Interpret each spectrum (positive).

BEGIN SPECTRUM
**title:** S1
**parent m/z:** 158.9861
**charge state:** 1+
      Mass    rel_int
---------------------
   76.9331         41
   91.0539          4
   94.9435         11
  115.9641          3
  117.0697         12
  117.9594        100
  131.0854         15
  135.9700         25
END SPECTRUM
Likely inorganic or metal-containing ion. (p = 0.80). Retention 460 s.

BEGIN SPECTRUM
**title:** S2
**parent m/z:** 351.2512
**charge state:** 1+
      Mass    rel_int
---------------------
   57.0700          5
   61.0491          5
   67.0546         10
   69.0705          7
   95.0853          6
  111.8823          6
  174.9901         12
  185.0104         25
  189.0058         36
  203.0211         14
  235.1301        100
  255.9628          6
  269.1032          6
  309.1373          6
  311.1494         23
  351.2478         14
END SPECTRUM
Small ions: 95.0853 C7H11+, 67.0546 C5H7+. No confident formula. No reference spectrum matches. Retention 458 s.

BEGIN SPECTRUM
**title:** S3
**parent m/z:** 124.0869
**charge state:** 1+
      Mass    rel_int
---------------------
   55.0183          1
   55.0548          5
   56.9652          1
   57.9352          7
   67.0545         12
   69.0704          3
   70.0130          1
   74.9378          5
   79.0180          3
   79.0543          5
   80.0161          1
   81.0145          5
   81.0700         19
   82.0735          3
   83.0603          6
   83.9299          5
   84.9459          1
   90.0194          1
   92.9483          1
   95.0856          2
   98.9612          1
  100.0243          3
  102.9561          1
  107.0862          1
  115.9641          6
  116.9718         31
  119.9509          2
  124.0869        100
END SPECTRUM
C6H10N3+; most likely C6H9N3 as [M+H]+. No structure assigned. Retention 449 s.

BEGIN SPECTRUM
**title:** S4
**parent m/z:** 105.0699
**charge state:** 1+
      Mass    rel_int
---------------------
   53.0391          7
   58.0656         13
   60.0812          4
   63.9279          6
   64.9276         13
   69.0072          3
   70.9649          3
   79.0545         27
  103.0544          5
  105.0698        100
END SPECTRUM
Composition C8H9+; not identified further. Retention 456 s.

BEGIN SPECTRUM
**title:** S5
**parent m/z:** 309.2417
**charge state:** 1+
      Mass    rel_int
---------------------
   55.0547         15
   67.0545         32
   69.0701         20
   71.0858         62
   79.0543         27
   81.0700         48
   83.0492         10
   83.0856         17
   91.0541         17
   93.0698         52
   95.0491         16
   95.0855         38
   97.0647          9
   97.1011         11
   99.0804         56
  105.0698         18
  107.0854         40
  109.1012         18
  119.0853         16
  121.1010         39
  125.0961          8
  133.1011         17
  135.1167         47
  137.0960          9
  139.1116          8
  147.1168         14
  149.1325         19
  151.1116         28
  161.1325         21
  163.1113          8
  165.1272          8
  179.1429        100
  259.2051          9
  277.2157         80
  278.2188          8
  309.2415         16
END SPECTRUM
A weak lead: FA 18:3;O methyl ester, C19H32O3, [M+H]+. (p = 0.65). Retention 449 s.
Peaks: 309.2415: C19H33O3+ precursor; 277.2157: C18H29O2+ (loss of CH4O); 259.2051: C18H27O+ (loss of CH6O2); 179.1429: C12H19O+ (loss of C7H14O2); 165.1272: C11H17O+ (loss of C8H16O2); 163.1113: C11H15O+ (loss of C8H18O2); 161.1325: C12H17+ (loss of C7H16O3); 151.1116: C10H15O+ (loss of C9H18O2); 149.1325: C11H17+ (loss of C8H16O3); 147.1168: C11H15+ (loss of C8H18O3); 139.1116: C9H15O+ (loss of C10H18O2); 137.0960: C9H13O+ (loss of C10H20O2); 135.1167: C10H15+ (loss of C9H18O3); 133.1011: C10H13+ (loss of C9H20O3); 125.0961: C8H13O+ (loss of C11H20O2); 121.1010: C9H13+ (loss of C10H20O3); 119.0853: C9H11+ (loss of C10H22O3); 109.1012: C8H13+; 107.0854: C8H11+; 105.0698: C8H9+; 99.0804: C6H11O+; 97.1011: C7H13+; 97.0647: C6H9O+; 95.0855: C7H11+; 95.0491: C6H7O+; 93.0698: C7H9+; 91.0541: C7H7+; 83.0856: C6H11+; 83.0492: C5H7O+; 81.0700: C6H9+; 79.0543: C6H7+; 71.0858: C5H11+; 69.0701: C5H9+; 67.0545: C5H7+; 55.0547: C4H7+

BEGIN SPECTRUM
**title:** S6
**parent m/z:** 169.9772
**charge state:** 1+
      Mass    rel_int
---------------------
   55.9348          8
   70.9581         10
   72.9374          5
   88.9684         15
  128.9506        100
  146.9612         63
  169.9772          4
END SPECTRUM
Likely inorganic or metal-containing ion. (p = 0.80). Retention 447 s.

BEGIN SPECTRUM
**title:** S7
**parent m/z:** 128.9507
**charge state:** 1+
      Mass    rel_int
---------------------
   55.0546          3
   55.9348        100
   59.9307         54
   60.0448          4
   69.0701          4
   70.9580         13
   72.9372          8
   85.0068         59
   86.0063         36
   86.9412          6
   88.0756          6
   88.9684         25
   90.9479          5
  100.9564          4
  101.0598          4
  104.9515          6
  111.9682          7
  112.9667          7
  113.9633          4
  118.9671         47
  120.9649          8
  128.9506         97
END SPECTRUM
Likely inorganic or metal-containing ion. (p = 0.80). Retention 455 s.

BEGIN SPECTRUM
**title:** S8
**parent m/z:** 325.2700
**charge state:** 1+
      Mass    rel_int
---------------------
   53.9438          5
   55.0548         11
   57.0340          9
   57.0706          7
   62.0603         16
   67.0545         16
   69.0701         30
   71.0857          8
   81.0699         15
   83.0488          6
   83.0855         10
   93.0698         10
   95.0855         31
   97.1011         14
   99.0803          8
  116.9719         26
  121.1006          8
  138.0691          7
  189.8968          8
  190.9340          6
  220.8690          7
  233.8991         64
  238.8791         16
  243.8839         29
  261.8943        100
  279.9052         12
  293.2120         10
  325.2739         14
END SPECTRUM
Small ions: 121.1006 C9H13+, 99.0803 C6H11O+, 97.1011 C7H13+, 95.0855 C7H11+, 93.0698 C7H9+, 83.0855 C6H11+, 83.0488 C5H7O+, 81.0699 C6H9+, 71.0857 C5H11+, 69.0701 C5H9+, 67.0545 C5H7+, 62.0603 C2H8NO+, 57.0340 C3H5O+. No confident formula. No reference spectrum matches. Retention 447 s.

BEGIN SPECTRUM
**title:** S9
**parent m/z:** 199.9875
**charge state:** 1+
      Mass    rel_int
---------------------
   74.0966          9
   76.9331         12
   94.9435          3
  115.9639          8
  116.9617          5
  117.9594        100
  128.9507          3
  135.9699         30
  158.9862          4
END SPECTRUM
Likely inorganic or metal-containing ion. (p = 0.80). Retention 457 s.

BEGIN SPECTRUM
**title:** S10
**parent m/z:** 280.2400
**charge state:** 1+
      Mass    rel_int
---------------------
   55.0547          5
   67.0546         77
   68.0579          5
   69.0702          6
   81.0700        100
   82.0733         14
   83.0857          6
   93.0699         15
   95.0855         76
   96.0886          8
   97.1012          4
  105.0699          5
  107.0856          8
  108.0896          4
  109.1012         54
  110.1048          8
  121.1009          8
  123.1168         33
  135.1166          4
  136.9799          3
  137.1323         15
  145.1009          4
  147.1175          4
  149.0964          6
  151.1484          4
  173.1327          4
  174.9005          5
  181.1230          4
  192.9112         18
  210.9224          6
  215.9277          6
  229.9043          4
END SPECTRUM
Composition C16H35KN+; not identified further. Another ion of the same compound would help confirm this. Retention 450 s.

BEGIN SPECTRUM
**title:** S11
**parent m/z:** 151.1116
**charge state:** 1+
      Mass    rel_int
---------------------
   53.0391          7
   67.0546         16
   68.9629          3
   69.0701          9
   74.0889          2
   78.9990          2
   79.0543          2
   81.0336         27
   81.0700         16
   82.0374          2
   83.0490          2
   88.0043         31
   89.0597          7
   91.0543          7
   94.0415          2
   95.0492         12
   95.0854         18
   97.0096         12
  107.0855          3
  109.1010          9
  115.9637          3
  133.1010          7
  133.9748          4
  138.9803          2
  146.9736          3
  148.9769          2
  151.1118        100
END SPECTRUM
Composition C10H15O+; not identified further. (p = 1.00). Retention 451 s.
Peaks: 151.1118: C10H15O+ precursor; 133.1010: C10H13+ (loss of H2O); 109.1010: C8H13+ (loss of C2H2O); 107.0855: C8H11+ (loss of C2H4O); 95.0854: C7H11+ (loss of C3H4O); 95.0492: C6H7O+ (loss of C4H8); 91.0543: C7H7+ (loss of C3H8O); 83.0490: C5H7O+ (loss of C5H8); 81.0700: C6H9+ (loss of C4H6O); 81.0336: C5H5O+ (loss of C5H10); 79.0543: C6H7+ (loss of C4H8O); 69.0701: C5H9+ (loss of C5H6O); 67.0546: C5H7+ (loss of C5H8O); 53.0391: C4H5+ (loss of C6H10O)
Chance of each structure for C10H16O2 [M+H-H2O]+: (5-pentylfuran-2-yl)methanol, CCCCCc1ccc(CO)o1, p=5%; none of these, p=95%

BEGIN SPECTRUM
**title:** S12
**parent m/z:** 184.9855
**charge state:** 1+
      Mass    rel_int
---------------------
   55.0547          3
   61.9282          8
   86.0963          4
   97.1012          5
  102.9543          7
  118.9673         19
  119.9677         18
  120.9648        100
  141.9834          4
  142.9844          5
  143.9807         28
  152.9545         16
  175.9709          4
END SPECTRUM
Likely inorganic or metal-containing ion. (p = 0.80). Retention 456 s.

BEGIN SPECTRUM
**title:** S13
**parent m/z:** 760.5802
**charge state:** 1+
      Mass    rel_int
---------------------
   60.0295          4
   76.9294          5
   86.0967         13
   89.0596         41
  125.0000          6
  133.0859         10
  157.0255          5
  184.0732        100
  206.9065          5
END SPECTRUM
Small ions: 133.0859 C6H13O3+, 89.0596 C4H9O2+, 86.0967 C5H12N+. Possible markers: 89.0596 (polyethylene glycol unit). No confident formula. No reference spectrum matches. Retention 454 s.

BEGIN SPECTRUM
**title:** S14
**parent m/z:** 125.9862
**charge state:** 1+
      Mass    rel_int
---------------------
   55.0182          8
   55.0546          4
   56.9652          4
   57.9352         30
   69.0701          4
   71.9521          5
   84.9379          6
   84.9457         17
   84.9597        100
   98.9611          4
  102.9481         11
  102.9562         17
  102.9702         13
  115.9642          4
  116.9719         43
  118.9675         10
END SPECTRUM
Likely inorganic or metal-containing ion. (p = 0.80). Retention 447 s.

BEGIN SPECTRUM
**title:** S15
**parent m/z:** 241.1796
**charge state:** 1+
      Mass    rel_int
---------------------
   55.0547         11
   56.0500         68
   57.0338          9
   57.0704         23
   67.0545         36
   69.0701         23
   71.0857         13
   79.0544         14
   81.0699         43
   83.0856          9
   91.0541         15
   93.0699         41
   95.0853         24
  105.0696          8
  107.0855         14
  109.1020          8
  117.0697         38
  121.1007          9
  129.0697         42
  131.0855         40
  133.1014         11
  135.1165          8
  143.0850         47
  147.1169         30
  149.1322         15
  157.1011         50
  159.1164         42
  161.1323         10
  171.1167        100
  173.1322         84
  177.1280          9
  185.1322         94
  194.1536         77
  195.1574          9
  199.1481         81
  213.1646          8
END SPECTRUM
Ion formula probably C14H25O3+. (p = 0.85). Retention 459 s.
Peaks: 177.1280: C12H17O+ (loss of C2H8O2); 173.1322: C13H17+ (loss of CH8O3); 171.1167: C13H15+ (loss of CH10O3); 161.1323: C12H17+ (loss of C2H8O3); 159.1164: C12H15+ (loss of C2H10O3); 157.1011: C12H13+ (loss of C2H12O3); 149.1322: C11H17+ (loss of C3H8O3); 147.1169: C11H15+ (loss of C3H10O3); 143.0850: C11H11+ (loss of C3H14O3); 135.1165: C10H15+ (loss of C4H10O3); 131.0855: C10H11+ (loss of C4H14O3); 129.0697: C10H9+ (loss of C4H16O3); 121.1007: C9H13+ (loss of C5H12O3); 117.0697: C9H9+ (loss of C5H16O3); 109.1020: C8H13+ (loss of C6H12O3); 107.0855: C8H11+ (loss of C6H14O3); 105.0696: C8H9+ (loss of C6H16O3); 95.0853: C7H11+ (loss of C7H14O3); 93.0699: C7H9+ (loss of C7H16O3); 91.0541: C7H7+ (loss of C7H18O3); 83.0856: C6H11+ (loss of C8H14O3); 81.0699: C6H9+ (loss of C8H16O3); 79.0544: C6H7+ (loss of C8H18O3); 71.0857: C5H11+ (loss of C9H14O3); 69.0701: C5H9+ (loss of C9H16O3); 67.0545: C5H7+ (loss of C9H18O3); 57.0704: C4H9+ (loss of C10H16O3); 57.0338: C3H5O+ (loss of C11H20O2); 55.0547: C4H7+ (loss of C10H18O3)

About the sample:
Sample origin: Mus musculus
Mass spectrometer: Q Exactive
Run details: sex: female; method: C18 reverse phase, positive ESI, Q Exactive; extract: methanol-water (1:1)
Title: ABX 3D Mouse Plates 17-21
